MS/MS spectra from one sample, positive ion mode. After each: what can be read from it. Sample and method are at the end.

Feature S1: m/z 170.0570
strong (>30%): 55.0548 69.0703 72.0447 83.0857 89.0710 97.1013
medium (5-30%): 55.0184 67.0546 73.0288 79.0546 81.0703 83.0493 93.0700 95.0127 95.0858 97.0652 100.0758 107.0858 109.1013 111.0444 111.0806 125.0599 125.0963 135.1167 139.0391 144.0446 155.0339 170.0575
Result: By mass alone: 111.0444 C6H7O2+, 97.0652 C6H9O+, 95.0127 C5H3O2+, 93.0700 C7H9+, 79.0546 C6H7+, 73.0288 C3H5O2+, 72.0447 C3H6NO+, 67.0546 C5H7+, 55.0548 C4H7+, 55.0184 C3H3O+. No confident formula. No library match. Eluted at 0.5 min.

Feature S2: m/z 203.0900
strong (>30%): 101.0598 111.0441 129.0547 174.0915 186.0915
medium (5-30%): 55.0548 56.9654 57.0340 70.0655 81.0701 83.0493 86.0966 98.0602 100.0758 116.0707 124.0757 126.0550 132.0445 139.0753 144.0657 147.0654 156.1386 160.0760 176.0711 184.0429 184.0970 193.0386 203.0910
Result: Ion formula probably C9H15O5+. This scan alone may not settle the call. Some main peaks are unassigned, so the spectrum may be mixed. Eluted at 0.7 min.

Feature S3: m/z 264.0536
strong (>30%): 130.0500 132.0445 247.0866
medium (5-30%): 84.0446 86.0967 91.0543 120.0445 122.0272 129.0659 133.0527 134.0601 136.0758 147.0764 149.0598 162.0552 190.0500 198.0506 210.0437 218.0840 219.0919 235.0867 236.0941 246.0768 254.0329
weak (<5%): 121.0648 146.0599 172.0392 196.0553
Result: By mass alone: 130.0500 C5H8NO3+, 91.0543 C7H7+, 86.0967 C5H12N+, 84.0446 C4H6NO+. No confident formula. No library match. Eluted at 1.2 min.

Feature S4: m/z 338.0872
strong (>30%): 162.0551 [C9H8NO2+]
medium (5-30%): 73.0287 [C3H5O2+] 74.0967 85.0285 [C4H5O2+] 113.0233 [C5H5O3+] 120.0808 [C8H10N+] 131.0339 [C5H7O4+] 166.0864 [C9H12NO2+] 338.0870 [C15H16NO8+ (precursor)]
weak (<5%): 88.0395 127.0502 145.0609 159.0290 163.0586 223.1080
Result: Ion C15H16NO8+, likely [M+H]+ of C15H15NO8; structure open. Class: Organooxygen compounds. Eluted at 1.6 min.

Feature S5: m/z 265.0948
strong (>30%): 130.0500 [C6H7N2Na+•] 132.0445 [C8H6NO+] 162.0551 [C9H8NO2+] 247.0866
medium (5-30%): 84.0446 [C4H6NO+] 91.0543 [C7H7+] 120.0445 [C7H6NO+] 129.0659 [C5H9N2O2+] 133.0530 134.0601 [C8H8NO+] 136.0758 [C8H10NO+] 147.0764 172.0394 [C10H6NO2+ (C4H8NNa lost)] 190.0499 248.0904 265.0963 [C14H14N2NaO2+ (precursor)]
weak (<5%): 83.0605 [C4H7N2+] 101.0711 198.0508 246.0781
Result: [2M+Na]+ of C7H7NO; best candidate, uncertain: Benzamide, NC(=O)c1ccccc1. Another ion of the same compound would help confirm this. Eluted at 1.2 min.

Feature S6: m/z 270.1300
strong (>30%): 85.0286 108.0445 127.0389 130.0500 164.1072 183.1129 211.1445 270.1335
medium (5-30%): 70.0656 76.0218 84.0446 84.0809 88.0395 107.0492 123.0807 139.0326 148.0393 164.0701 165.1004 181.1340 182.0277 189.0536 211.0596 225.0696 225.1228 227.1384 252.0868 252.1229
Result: By mass alone: 130.0500 C5H8NO3+, 88.0395 C3H6NO2+, 85.0286 C4H5O2+, 84.0809 C5H10N+, 84.0446 C4H6NO+, 70.0656 C4H8N+. No confident formula. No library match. Eluted at 1.1 min.

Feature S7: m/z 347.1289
strong (>30%): 98.0602 155.0704 [C8H11O3+] 171.0993 [C7H16NaO3+] 347.1314 [C13H24NaO9+ (precursor)]
medium (5-30%): 85.0286 [C4H5O2+] 105.0336 [C7H5O+] 106.0500 123.0440 [C7H7O2+] 135.0807 [C9H11O+] 140.0464 141.0180 [C6H5O4+] 153.0548 [C8H9O3+] 166.0866 170.1178 183.0222 195.0653 [C10H11O4+] 197.1285 215.0486
weak (<5%): 72.0809 86.0965 125.0596 [C7H9O2+] 171.1223 172.0435 184.0975 199.0218 220.0734
Result: Ion C13H24NaO9+, likely [M+Na]+ of C13H24O9; structure open. This scan alone may not settle the call. Eluted at 1.4 min.

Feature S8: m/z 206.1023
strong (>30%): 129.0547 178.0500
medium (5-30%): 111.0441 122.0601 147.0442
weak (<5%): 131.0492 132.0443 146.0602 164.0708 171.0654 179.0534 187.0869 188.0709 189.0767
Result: Ion C8H16NO5+, likely [M+NH4]+ of C8H12O5; structure open. Eluted at 0.9 min.

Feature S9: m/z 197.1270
strong (>30%): 134.0964 [C9H12N+ (CH5NO2 lost)] 197.1284 [C10H17N2O2+ (precursor)]
medium (5-30%): 70.0654 [C4H8N+] 72.0811 [C4H10N+] 84.0809 [C5H10N+] 105.0335 [C7H5O+ (C3H12N2O lost)] 121.0284 130.0863 [C6H12NO2+ (C4H5N lost)] 151.0865 [C8H11N2O+ (C2H6O lost)] 155.0635 169.1335 [C9H17N2O+ (CO lost)] 179.0820 179.1179 [C10H15N2O+ (H2O lost)] 180.1016 [C10H14NO2+ (NH3 lost)]
weak (<5%): 98.0601 [C5H8NO+ (C5H9NO lost)] 122.0317 124.1121 [C8H14N+ (C2H3NO2 lost)] 137.0598 137.0710 141.1385 150.0075 152.1071
Result: Ion formula probably C10H17N2O2+. Eluted at 1.5 min.
Ranked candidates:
0.43 alpha-Amino-1H-pyrrole-1-hexanoic acid, NC(CCCCn1cccc1)C(=O)O as [M+H]+
0.05 Amyclenomycin, NC1C=CC(CCC(N)C(=O)O)C=C1 as [M+H]+
0.03 N-Methylphenylalanine, CNC(Cc1ccccc1)C(=O)O as [M+NH4]+
0.49 not listed

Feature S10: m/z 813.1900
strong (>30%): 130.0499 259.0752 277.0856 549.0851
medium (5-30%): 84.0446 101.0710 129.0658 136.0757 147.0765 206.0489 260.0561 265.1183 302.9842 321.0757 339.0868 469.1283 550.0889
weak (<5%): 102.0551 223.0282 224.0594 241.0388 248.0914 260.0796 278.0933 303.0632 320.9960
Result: By mass alone: 147.0765 C5H11N2O3+, 130.0499 C5H8NO3+, 129.0658 C5H9N2O2+, 101.0710 C4H9N2O+, 84.0446 C4H6NO+. No confident formula. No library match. Eluted at 1.5 min.

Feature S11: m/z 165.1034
strong (>30%): 70.0655 [C4H8N+ (C5H5NO lost)] 91.0543 [C7H7+ (C2H6N2O lost)] 120.0809 [C8H10N+ (CH3NO lost)] 122.0271 147.0442 165.1024 [C9H13N2O+ (precursor)]
medium (5-30%): 67.0546 [C5H7+ (C4H6N2O lost)] 68.0499 [C4H6N+ (C5H7NO lost)] 76.0218 80.0497 [C5H6N+ (C4H7NO lost)] 95.0492 [C6H7O+ (C3H6N2 lost)] 105.0005 105.0336 [C7H5O+ (C2H8N2 lost)] 105.0700 [C8H9+ (CH4N2O lost)] 109.0285 118.0651 [C8H8N+ (CH5NO lost)] 119.0492 [C8H7O+ (CH6N2 lost)] 119.0603 [C7H7N2+ (C2H6O lost)] 119.0857 123.0441 131.0855 132.0443 133.0648 136.0758 [C8H10NO+ (CH3N lost)] 137.0600 137.0963 138.0549 148.1122
Result: Ion C9H13N2O+, likely [M+H]+ of C9H12N2O; structure open. Eluted at 1.4 min.

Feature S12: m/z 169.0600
strong (>30%): 94.0288 [C5H4NO+ (C2H5NO2 lost)]
medium (5-30%): 81.0337 [C5H5O+ (C2H4N2O2 lost)] 95.0128 [C5H3O2+ (C2H6N2O lost)] 124.0394 [C6H6NO2+ (CH3NO lost)]
weak (<5%): 111.0441
Result: Ion C7H9N2O3+, likely [M+H]+ of C7H8N2O3; structure open. Eluted at 0.7 min.

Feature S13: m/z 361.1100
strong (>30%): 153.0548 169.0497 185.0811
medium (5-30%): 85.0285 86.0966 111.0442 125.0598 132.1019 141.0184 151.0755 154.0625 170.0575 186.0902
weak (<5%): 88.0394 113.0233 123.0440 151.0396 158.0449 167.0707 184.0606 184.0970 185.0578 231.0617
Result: By mass alone: 86.0966 C5H12N+, 85.0285 C4H5O2+. No confident formula. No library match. Eluted at 1.0 min.

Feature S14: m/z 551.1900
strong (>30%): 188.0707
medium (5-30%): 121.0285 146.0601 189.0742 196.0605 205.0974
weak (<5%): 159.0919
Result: Candidate ion formulas, none certain: C22H35N2O12S+ (score 0.13, explains 97%). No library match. Eluted at 1.1 min.

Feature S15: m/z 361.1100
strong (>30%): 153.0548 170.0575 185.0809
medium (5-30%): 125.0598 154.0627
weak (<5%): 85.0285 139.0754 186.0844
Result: Candidate ion formulas, none certain: C19H21O5S+ (score 0.46, explains 94%). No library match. Eluted at 1.8 min.

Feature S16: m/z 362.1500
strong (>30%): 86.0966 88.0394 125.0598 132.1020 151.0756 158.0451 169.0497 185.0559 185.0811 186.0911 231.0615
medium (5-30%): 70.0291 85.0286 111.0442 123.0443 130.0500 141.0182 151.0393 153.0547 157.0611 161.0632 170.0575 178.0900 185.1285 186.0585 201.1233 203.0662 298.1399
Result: By mass alone: 130.0500 C5H8NO3+, 123.0443 C7H7O2+, 88.0394 C3H6NO2+, 86.0966 C5H12N+, 85.0286 C4H5O2+, 70.0291 C3H4NO+. No confident formula. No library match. Eluted at 0.8 min.

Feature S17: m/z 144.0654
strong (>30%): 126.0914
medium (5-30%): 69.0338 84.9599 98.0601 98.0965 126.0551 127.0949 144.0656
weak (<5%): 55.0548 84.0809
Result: Ion C6H10NO3+, likely [M+H]+ of C6H9NO3; structure open. Some main peaks are unassigned, so the spectrum may be mixed. Eluted at 0.6 min.

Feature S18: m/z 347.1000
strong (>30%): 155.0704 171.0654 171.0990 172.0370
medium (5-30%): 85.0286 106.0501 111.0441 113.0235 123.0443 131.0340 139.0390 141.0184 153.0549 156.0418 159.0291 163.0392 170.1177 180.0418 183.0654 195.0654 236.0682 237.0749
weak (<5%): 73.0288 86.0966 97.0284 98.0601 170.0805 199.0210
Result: By mass alone: 123.0443 C7H7O2+, 113.0235 C5H5O3+, 106.0501 C3H8NO3+, 85.0286 C4H5O2+. Candidate ion formulas, none certain: C13H20N2O7P+ (score 0.31, explains 93%). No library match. Eluted at 1.1 min.

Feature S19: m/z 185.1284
strong (>30%): 126.0914 [C7H12NO+ (C2H5NO lost)]
medium (5-30%): 98.0601 [C5H8NO+ (C4H9NO lost)] 100.0757 [C5H10NO+ (C4H7NO lost)] 109.0285 125.1074 [C7H13N2+ (C2H4O2 lost)] 138.0914 [C8H12NO+ (CH5NO lost)] 143.1180 [C7H15N2O+ (C2H2O lost)] 153.0547 185.1285 [C9H17N2O2+ (precursor)]
weak (<5%): 83.0857 125.0600 [C7H9O2+ (C2H8N2 lost)] 166.0862
Result: [M+H]+ of C9H16N2O2; best candidate, uncertain: N-[3-(2-oxopyrrolidin-1-yl)propyl]acetamide, CC(=O)NCCCN1CCCC1=O. Eluted at 1.5 min.
Ranked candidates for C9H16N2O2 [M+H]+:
0.53 N-[3-(2-oxopyrrolidin-1-yl)propyl]acetamide, CC(=O)NCCCN1CCCC1=O
0.47 not listed

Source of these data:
Species: Homo sapiens
Acquired on: Q Exactive
Preparation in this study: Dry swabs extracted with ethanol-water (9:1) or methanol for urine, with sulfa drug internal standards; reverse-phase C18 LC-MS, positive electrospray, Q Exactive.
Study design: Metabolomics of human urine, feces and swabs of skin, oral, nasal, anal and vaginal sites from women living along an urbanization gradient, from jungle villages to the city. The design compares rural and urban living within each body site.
Extract: methanol
Clinical group: healthy
Material: urine
Method: C18 positive ESI, Q Exactive
Study: Amerindians UrbanizationGradient
